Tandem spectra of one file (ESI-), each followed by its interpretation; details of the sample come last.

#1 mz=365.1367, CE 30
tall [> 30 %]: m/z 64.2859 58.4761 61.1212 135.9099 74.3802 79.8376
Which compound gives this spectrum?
Ion formula probably C16H26ClO7-. This ion alone may not settle the call. Much of the strong signal is not assigned to this ion. The spectrum may be mixed. Eluted at 40 s.

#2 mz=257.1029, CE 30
tall [> 30 %]: m/z 221.8420 59.0139 [C2H3O2-] 87.0089 [C3H3O3-]
medium [5–30 %]: m/z 257.1065 137.0598 [C8H9O2-] 219.8459 73.0294 [C3H5O2-] 180.2279 57.0347 [C3H5O-] 127.0774 [C7H11O2-] 153.0918 [C9H13O2-] 68.9553 77.0230
Best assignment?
C12H17O6-; most likely C12H18O6 as [M-H]-. No structure assigned. A better scan would help confirm this. (p = 0.70) The spectrum may be mixed. Eluted at 39 s.

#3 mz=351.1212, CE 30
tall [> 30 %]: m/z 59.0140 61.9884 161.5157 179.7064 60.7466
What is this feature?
Ion formula probably C15H24ClO7-. This ion alone may not settle the call. Much of the strong signal is not assigned to this ion. The spectrum may be mixed. Eluted at 40 s.

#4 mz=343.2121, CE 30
tall [> 30 %]: m/z 59.0138 [C2H3O2-] 61.9884
medium [5–30 %]: m/z 255.0942 227.7847
What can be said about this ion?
Ion formula probably C18H31O6-. (p = 0.85) The spectrum may be mixed. Eluted at 40 s.

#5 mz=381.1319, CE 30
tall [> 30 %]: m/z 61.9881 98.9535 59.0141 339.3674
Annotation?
Ion formula probably C16H26ClO8-. This ion alone may not settle the call. Much of the strong signal is not assigned to this ion. The spectrum may be mixed. Eluted at 38 s.

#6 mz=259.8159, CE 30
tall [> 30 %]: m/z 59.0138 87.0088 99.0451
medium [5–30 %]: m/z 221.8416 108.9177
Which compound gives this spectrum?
Unassigned. The spectrum may be mixed. Eluted at 39 s.

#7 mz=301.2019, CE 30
tall [> 30 %]: m/z 59.0138 [C2H3O2-]
medium [5–30 %]: m/z 61.9882 282.9966 80.9653 301.2053 [C16H29O5- (precursor)] 147.9849 284.9968 105.8565 74.9619
Annotation?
Ion formula probably C16H29O5-. (p = 0.53) The spectrum may be mixed. Eluted at 40 s.

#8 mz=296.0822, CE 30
tall [> 30 %]: m/z 134.0471 [C5H4N5-]
medium [5–30 %]: m/z 181.9248
What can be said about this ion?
C11H14N5O3S-; most likely C11H15N5O3S as [M-H]-. No structure assigned. A better scan would help confirm this. (p = 0.76). Eluted at 40 s.
Structure candidates for C11H15N5O3S [M-H]-, most likely first: 23% 5'-methylthioadenosine, CSCC1OC(n2cnc3c(N)ncnc32)C(O)C1O | 77% not listed

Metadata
Organism or sample type: Caenorhabditis elegans
Acquired on: Thermo Orbitrap ID-X Tribrid
Preparation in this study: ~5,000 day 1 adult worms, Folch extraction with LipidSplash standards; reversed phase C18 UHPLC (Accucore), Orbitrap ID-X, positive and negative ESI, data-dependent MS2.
Time: day 1 adult
Genotype: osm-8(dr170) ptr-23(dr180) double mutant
Material: whole worms (day 1 adults)
Medium: NGM plates with OP50, 51 mM NaCl
Method: negative mode lipidomics, C18
Study: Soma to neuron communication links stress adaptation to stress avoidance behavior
